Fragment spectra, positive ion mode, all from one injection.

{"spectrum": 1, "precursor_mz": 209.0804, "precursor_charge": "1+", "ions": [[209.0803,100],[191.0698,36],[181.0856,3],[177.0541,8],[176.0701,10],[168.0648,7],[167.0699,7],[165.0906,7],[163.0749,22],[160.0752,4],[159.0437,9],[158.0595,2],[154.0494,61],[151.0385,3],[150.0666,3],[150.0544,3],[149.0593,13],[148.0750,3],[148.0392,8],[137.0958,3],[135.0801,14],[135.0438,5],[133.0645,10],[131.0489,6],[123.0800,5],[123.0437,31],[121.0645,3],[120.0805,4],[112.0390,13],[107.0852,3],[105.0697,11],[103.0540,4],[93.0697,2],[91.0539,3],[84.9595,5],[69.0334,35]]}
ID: Ion formula C11H13O4+; adduct and structure open. Retention time: 245 s.
Peak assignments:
  209.0803: C11H13O4+ precursor
  191.0698: C11H11O3+
  181.0856: C10H13O3+
  177.0541: C10H9O3+
  167.0699: C9H11O3+
  165.0906: C10H13O2+
  163.0749: C10H11O2+
  159.0437: C10H7O2+
  151.0385: C8H7O3+
  149.0593: C9H9O2+
  137.0958: C9H13O+
  135.0801: C9H11O+
  135.0438: C8H7O2+
  133.0645: C9H9O+
  131.0489: C9H7O+
  123.0800: C8H11O+
  123.0437: C7H7O2+
  121.0645: C8H9O+
  107.0852: C8H11+
  105.0697: C8H9+
  103.0540: C8H7+
  91.0539: C7H7+
  69.0334: C4H5O+

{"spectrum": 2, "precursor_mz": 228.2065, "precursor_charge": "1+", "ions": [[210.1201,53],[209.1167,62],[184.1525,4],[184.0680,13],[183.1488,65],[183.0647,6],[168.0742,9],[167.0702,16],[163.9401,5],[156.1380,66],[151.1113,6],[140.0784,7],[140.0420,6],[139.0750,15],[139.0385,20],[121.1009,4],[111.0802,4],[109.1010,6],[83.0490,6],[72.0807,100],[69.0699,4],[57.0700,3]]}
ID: Ion formula C12H26N3O+; adduct and structure open. A better scan would help confirm this. Retention time: 214 s.
Peak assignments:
  183.1488: C10H19N2O+
  156.1380: C9H18NO+
  121.1009: C9H13+
  109.1010: C8H13+
  83.0490: C5H7O+
  72.0807: C4H10N+

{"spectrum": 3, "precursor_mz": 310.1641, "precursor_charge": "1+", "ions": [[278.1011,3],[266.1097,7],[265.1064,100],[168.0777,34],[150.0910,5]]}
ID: C16H24NO5+; most likely C16H20O5 as [M+NH4]+. No structure assigned. Retention time: 215 s.
Peak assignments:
  265.1064: C14H17O5+
  168.0777: C9H12O3+•
  150.0910: C9H12NO+

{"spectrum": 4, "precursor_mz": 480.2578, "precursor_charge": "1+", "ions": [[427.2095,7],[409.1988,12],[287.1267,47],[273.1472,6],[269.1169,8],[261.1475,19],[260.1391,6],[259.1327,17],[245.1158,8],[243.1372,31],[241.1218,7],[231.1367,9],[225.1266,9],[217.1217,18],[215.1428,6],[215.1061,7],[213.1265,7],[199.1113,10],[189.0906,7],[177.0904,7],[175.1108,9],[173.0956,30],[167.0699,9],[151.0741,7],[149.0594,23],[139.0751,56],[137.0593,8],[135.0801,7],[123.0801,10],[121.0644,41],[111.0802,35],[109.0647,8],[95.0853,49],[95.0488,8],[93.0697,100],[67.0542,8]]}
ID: Tentative composition C25H38NO8+. Retention time: 229 s.
Peak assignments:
  427.2095: C25H31O6+
  409.1988: C25H29O5+
  287.1267: C17H19O4+
  273.1472: C17H21O3+
  261.1475: C16H21O3+
  259.1327: C16H19O3+
  245.1158: C15H17O3+
  243.1372: C16H19O2+
  241.1218: C16H17O2+
  231.1367: C15H19O2+
  225.1266: C16H17O+
  217.1217: C14H17O2+
  215.1428: C15H19O+
  215.1061: C14H15O2+
  213.1265: C15H17O+
  199.1113: C14H15O+
  189.0906: C12H13O2+
  177.0904: C11H13O2+
  175.1108: C12H15O+
  173.0956: C12H13O+
  167.0699: C9H11O3+
  151.0741: C9H11O2+
  149.0594: C9H9O2+
  139.0751: C8H11O2+
  137.0593: C8H9O2+
  135.0801: C9H11O+
  123.0801: C8H11O+
  121.0644: C8H9O+
  111.0802: C7H11O+
  109.0647: C7H9O+
  95.0853: C7H11+
  95.0488: C6H7O+
  93.0697: C7H9+
  67.0542: C5H7+

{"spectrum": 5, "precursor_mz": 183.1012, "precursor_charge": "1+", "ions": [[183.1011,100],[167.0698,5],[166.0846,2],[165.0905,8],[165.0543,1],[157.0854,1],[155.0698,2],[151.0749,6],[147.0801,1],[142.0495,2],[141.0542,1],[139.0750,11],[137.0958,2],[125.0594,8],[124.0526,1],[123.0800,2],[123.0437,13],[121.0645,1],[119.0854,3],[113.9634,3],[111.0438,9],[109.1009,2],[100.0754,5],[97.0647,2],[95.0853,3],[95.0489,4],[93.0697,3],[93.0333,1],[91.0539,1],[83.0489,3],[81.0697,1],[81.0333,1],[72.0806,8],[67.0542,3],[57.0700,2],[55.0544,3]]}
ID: C10H15O3+; most likely C10H14O3 as [M+H]+. No structure assigned. Retention time: 237 s.
Peak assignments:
  183.1011: C10H15O3+ precursor
  167.0698: C9H11O3+
  165.0905: C10H13O2+
  157.0854: C8H13O3+
  155.0698: C8H11O3+
  151.0749: C9H11O2+
  147.0801: C10H11O+
  141.0542: C7H9O3+
  139.0750: C8H11O2+
  137.0958: C9H13O+
  125.0594: C7H9O2+
  123.0800: C8H11O+
  123.0437: C7H7O2+
  121.0645: C8H9O+
  119.0854: C9H11+
  111.0438: C6H7O2+
  109.1009: C8H13+
  97.0647: C6H9O+
  95.0853: C7H11+
  95.0489: C6H7O+
  93.0697: C7H9+
  93.0333: C6H5O+
  91.0539: C7H7+
  83.0489: C5H7O+
  81.0697: C6H9+
  81.0333: C5H5O+
  67.0542: C5H7+
  57.0700: C4H9+
  55.0544: C4H7+

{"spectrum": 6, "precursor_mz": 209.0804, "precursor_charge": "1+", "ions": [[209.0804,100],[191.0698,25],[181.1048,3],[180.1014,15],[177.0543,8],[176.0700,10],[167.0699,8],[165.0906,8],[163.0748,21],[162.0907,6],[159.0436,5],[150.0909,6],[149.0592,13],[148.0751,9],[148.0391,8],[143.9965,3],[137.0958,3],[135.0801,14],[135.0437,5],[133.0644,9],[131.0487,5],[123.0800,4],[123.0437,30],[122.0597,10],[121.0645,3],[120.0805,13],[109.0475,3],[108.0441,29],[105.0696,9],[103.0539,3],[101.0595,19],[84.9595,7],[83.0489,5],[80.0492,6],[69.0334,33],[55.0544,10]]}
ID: Losses from the precursor: H2O to 191.0698, CH2O2 to 163.0748, C2H4O2 to 149.0592, C2H2O3 to 135.0801. By mass alone: 167.0699 C9H11O3+, 165.0906 C10H13O2+, 137.0958 C9H13O+, 135.0801 C9H11O+, 123.0800 C8H11O+, 123.0437 C7H7O2+, 121.0645 C8H9O+, 105.0696 C8H9+, 103.0539 C8H7+, 101.0595 C5H9O2+, 83.0489 C5H7O+, 80.0492 C5H6N+, 69.0334 C4H5O+, 55.0544 C4H7+. No confident formula. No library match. Retention time: 224 s.

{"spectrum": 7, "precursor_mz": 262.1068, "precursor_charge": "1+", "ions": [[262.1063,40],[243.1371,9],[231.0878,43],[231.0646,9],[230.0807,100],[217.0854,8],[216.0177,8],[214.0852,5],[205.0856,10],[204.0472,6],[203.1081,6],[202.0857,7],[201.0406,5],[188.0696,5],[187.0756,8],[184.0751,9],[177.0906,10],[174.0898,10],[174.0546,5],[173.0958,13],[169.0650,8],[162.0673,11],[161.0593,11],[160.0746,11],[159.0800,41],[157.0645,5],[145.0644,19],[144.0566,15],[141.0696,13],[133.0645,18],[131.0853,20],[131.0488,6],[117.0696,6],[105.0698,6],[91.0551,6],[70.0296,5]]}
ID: C14H16NO4+; most likely C14H15NO4 as [M+H]+. No structure assigned. Retention time: 236 s.
Peak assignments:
  262.1063: C14H16NO4+ precursor
  231.0878: C13H13NO3+•
  231.0646: C13H11O4+
  230.0807: C13H12NO3+
  217.0854: C13H13O3+
  214.0852: C13H12NO2+
  205.0856: C12H13O3+
  202.0857: C12H12NO2+
  188.0696: C11H10NO2+
  187.0756: C12H11O2+
  184.0751: C12H10NO+
  177.0906: C11H13O2+
  174.0546: C10H8NO2+
  173.0958: C12H13O+
  169.0650: C12H9O+
  162.0673: C10H10O2+•
  161.0593: C10H9O2+
  160.0746: C10H10NO+
  159.0800: C11H11O+
  157.0645: C11H9O+
  145.0644: C10H9O+
  144.0566: C10H8O+•
  141.0696: C11H9+
  133.0645: C9H9O+
  131.0853: C10H11+
  131.0488: C9H7O+
  117.0696: C9H9+
  105.0698: C8H9+

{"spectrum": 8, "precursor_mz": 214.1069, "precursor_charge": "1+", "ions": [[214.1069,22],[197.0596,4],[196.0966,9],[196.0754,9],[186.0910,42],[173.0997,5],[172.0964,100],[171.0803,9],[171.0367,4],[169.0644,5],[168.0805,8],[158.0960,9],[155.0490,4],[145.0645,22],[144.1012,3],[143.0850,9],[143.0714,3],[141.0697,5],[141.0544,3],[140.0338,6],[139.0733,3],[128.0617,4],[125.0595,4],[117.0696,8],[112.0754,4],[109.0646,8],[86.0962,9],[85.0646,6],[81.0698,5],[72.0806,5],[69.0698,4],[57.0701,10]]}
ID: C10H16NO4+; most likely C10H15NO4 as [M+H]+. No structure assigned. A better scan would help confirm this. Retention time: 218 s.
Peak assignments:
  214.1069: C10H16NO4+ precursor
  196.0966: C10H14NO3+
  172.0964: C8H14NO3+
  140.0338: C6H6NO3+
  125.0595: C7H9O2+
  117.0696: C9H9+
  109.0646: C7H9O+
  86.0962: C5H12N+
  85.0646: C5H9O+
  81.0698: C6H9+
  72.0806: C4H10N+
  57.0701: C4H9+

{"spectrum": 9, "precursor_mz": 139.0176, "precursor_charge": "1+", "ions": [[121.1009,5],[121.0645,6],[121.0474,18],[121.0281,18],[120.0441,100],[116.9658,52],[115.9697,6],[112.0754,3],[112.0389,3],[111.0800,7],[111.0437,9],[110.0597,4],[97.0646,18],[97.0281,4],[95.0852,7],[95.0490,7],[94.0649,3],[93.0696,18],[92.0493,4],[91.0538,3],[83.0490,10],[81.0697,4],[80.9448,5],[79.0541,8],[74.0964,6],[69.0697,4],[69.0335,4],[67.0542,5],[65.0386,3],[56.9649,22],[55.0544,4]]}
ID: No confident formula. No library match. Retention time: 193 s.

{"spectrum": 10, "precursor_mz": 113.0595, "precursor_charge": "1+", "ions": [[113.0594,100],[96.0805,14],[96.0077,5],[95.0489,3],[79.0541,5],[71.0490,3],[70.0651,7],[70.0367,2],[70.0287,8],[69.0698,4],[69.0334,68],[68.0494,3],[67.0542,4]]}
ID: By mass alone: 79.0541 C6H7+, 70.0287 C3H4NO+, 69.0698 C5H9+, 69.0334 C4H5O+, 67.0542 C5H7+. No confident formula. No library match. Retention time: 230 s.

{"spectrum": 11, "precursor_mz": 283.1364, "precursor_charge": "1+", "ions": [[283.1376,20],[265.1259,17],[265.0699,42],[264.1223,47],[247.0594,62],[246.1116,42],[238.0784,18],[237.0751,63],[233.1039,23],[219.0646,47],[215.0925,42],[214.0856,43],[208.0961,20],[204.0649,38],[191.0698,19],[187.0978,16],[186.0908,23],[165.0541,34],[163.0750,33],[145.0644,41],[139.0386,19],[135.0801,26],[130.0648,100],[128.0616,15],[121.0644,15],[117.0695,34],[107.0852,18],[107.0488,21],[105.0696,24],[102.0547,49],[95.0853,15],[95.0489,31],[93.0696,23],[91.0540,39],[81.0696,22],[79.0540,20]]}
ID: Tentative composition C14H20NO5+. What was isolated is the M+1 isotope of that ion. Retention time: 198 s.

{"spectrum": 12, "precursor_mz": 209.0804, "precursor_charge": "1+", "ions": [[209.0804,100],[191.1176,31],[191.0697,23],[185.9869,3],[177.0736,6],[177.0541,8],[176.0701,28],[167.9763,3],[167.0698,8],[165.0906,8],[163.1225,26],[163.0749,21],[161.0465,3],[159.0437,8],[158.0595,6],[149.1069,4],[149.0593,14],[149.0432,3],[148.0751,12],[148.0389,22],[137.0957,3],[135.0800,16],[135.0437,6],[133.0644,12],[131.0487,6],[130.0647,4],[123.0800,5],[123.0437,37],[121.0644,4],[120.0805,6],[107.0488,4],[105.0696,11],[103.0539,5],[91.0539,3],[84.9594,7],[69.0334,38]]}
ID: Losses from the precursor: H2O to 191.0697, CH2O2 to 163.0749, C2H4O2 to 149.0593, C2H2O3 to 135.0800. By mass alone: 165.0906 C10H13O2+, 137.0957 C9H13O+, 135.0800 C9H11O+, 130.0647 C9H8N+, 123.0800 C8H11O+, 123.0437 C7H7O2+, 121.0644 C8H9O+, 107.0488 C7H7O+, 105.0696 C8H9+, 103.0539 C8H7+, 91.0539 C7H7+, 69.0334 C4H5O+. No confident formula. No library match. Retention time: 185 s.

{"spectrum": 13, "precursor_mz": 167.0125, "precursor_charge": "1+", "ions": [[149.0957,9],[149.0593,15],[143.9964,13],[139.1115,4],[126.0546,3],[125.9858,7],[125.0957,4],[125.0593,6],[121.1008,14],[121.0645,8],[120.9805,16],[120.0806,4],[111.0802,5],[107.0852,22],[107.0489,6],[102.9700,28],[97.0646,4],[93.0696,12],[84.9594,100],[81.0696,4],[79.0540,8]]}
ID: Reads as inorganic or metal-containing ion. A better scan would help confirm this. Retention time: 227 s.

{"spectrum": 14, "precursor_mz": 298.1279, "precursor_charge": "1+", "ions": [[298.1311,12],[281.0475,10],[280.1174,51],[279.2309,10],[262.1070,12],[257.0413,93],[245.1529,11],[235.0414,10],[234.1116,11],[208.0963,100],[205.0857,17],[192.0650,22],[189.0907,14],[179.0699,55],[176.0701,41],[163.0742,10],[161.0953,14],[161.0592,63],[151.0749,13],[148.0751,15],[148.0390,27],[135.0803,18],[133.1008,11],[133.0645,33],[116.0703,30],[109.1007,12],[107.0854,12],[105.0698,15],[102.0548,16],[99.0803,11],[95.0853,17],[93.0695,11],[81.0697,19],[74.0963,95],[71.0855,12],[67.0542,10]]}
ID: C14H20NO6+; most likely C14H19NO6 as [M+H]+. No structure assigned. Retention time: 221 s.
Peak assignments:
  298.1311: C14H20NO6+ precursor
  280.1174: C14H18NO5+
  262.1070: C14H16NO4+
  234.1116: C13H16NO3+
  208.0963: C11H14NO3+
  205.0857: C12H13O3+
  192.0650: C10H10NO3+
  189.0907: C12H13O2+
  179.0699: C10H11O3+
  176.0701: C10H10NO2+
  163.0742: C10H11O2+
  161.0953: C11H13O+
  161.0592: C10H9O2+
  151.0749: C9H11O2+
  148.0751: C9H10NO+
  148.0390: C8H6NO2+
  135.0803: C9H11O+
  133.1008: C10H13+
  133.0645: C9H9O+
  116.0703: C5H10NO2+
  109.1007: C8H13+
  107.0854: C8H11+
  105.0698: C8H9+
  102.0548: C4H8NO2+
  99.0803: C6H11O+
  95.0853: C7H11+
  93.0695: C7H9+
  81.0697: C6H9+
  74.0963: C4H12N+
  71.0855: C5H11+
  67.0542: C5H7+

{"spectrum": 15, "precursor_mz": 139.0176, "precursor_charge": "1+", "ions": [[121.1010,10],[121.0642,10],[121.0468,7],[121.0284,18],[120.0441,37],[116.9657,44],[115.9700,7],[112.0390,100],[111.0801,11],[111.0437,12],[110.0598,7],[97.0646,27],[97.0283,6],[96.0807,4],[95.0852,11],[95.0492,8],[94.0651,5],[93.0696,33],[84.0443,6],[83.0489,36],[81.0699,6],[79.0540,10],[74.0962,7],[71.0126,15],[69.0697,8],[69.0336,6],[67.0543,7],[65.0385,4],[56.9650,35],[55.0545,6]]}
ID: By mass alone: 55.0545 C4H7+. No confident formula. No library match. Retention time: 224 s.

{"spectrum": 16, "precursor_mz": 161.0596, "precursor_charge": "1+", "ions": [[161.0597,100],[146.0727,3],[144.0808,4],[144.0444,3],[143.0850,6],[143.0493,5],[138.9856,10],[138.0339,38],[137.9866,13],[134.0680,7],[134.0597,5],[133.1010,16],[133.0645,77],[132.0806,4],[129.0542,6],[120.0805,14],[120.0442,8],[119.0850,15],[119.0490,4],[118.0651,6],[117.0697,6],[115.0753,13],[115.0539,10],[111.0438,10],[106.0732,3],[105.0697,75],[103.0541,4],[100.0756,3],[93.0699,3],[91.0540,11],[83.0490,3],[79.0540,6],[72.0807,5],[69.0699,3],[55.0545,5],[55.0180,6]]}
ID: Losses from the precursor: CO to 133.0645, CH2O2 to 115.0539. By mass alone: 117.0697 C9H9+, 115.0539 C9H7+, 105.0697 C8H9+, 103.0541 C8H7+, 91.0540 C7H7+, 79.0540 C6H7+, 72.0807 C4H10N+, 55.0545 C4H7+, 55.0180 C3H3O+. No confident formula. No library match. Retention time: 216 s.

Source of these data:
Organism or sample type: Alternaria
MS platform: Q Exactive
This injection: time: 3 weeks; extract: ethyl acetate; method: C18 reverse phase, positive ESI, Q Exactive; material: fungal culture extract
Project: Chemical and Genetic Fungal Diversity
MassIVE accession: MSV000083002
